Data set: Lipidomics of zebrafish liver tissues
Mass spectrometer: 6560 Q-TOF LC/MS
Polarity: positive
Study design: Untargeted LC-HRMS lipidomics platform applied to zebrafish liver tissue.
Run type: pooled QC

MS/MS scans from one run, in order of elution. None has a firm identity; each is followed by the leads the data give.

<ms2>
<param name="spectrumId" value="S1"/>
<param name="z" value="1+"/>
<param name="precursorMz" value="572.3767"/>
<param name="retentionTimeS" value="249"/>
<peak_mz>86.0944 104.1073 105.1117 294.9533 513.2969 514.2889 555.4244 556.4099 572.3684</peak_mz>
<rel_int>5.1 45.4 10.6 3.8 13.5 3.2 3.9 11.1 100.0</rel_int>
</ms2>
Tentatively the lipid LPC 22:4 (C30H54NO7P, [M+H]+).
Peaks: m/z 572.3684 C30H55NO7P+ precursor; m/z 514.2889 C26H45NO7P+; m/z 513.2969 C27H46O7P+; m/z 104.1073 C5H14NO+

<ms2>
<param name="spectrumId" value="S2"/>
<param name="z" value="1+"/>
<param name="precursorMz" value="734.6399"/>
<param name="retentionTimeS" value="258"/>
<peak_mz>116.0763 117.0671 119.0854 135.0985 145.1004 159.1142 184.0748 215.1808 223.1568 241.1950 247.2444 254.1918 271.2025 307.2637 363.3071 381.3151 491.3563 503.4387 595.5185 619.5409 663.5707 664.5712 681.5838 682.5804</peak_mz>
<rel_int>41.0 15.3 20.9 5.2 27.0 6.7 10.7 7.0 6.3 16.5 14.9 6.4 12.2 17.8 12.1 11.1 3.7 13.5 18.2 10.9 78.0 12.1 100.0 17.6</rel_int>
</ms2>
Low-mass fragments fit 145.1004 C11H13+, 119.0854 C9H11+.

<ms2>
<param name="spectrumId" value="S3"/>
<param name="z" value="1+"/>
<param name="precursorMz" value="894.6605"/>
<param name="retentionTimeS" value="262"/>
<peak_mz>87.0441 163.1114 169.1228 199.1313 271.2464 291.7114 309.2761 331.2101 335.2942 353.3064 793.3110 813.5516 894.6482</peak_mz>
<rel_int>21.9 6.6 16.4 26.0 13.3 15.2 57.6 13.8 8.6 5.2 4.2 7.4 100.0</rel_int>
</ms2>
Low-mass fragments fit 169.1228 C10H17O2+, 87.0441 C4H7O2+.

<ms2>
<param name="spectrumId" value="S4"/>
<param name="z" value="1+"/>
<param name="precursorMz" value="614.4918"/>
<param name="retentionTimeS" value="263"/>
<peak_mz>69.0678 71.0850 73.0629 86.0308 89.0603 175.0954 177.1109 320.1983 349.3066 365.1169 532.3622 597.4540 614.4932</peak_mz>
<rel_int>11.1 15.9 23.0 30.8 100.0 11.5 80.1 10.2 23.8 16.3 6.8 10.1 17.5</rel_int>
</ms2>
Low-mass fragments fit 89.0603 C4H9O2+, 71.0850 C5H11+.

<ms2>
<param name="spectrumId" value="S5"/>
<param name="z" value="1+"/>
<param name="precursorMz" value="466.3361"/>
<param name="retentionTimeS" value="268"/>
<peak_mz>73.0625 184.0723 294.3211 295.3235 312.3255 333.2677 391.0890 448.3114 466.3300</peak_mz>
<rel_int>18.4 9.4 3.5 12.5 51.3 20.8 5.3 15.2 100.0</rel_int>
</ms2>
Best ion formula, uncertain: C23H49NO6P+. The call may need more than this one scan.
Peaks: m/z 466.3300 C23H49NO6P+ precursor; m/z 333.2677 C21H35NO2+•; m/z 312.3255 C20H42NO+; m/z 184.0723 C5H15NO4P+

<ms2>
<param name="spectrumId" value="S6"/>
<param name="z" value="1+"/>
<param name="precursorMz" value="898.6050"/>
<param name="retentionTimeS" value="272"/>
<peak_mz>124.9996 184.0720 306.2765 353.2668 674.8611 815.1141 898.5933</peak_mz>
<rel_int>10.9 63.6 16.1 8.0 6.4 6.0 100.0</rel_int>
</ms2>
Ion C52H85NO9P+, likely [M+H]+ of C52H84NO9P; structure open.
Peaks: m/z 898.5933 C52H85NO9P+ precursor; m/z 353.2668 C21H37O4+; m/z 184.0720 C5H15NO4P+; m/z 124.9996 C2H6O4P+

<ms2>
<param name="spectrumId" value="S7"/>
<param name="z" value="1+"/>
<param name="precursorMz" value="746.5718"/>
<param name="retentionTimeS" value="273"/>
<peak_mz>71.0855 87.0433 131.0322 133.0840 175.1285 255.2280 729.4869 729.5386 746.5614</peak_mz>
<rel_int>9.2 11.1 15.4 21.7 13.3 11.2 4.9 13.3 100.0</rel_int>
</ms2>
Mass differences fit NH3 to 729.5386. Low-mass fragments fit 87.0433 C4H7O2+, 71.0855 C5H11+.

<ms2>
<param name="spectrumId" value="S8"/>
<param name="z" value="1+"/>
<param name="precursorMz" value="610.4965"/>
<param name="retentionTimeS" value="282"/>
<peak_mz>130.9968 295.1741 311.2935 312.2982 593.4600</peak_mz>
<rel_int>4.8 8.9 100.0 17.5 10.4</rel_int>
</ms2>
[M+NH4]+ of C32H64O9; a weak lead is CCCCCCCCCCCCCCCCCC(=O)OCCOCCOCCOCCOCCOCCOCCO or something close to it. Class: Fatty Acyls.
Peaks: m/z 593.4600 C32H65O9+; m/z 311.2935 C20H39O2+; m/z 295.1741 C13H27O7+; m/z 130.9968 C4H3O5+
Chance of each structure for C32H64O9 [M+NH4]+: CCCCCCCCCCCCCCCCCC(=O)OCCOCCOCCOCCOCCOCCOCCO 0.57; not listed 0.43
